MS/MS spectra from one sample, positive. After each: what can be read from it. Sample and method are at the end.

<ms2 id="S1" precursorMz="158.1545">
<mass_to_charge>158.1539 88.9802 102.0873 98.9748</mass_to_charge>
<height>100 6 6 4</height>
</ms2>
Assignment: Composition C9H20NO+; not identified further. A better scan would help confirm this. Elutes at 4.2 min.

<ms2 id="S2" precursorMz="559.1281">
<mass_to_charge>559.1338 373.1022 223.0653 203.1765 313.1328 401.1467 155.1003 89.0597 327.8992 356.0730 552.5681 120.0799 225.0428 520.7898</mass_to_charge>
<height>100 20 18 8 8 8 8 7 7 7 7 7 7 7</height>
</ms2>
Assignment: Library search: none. No confident formula. Elutes at 7.5 min.

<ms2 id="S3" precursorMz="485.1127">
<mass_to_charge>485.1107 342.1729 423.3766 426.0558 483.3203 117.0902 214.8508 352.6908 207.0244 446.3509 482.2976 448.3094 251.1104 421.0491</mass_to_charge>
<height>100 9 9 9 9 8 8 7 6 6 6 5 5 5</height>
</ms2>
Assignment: Best ion formula, uncertain: C23H21F3N2NaO3S+. Another ion of the same compound would help confirm this. Elutes at 6.8 min.

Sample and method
This injection: a blank or control run
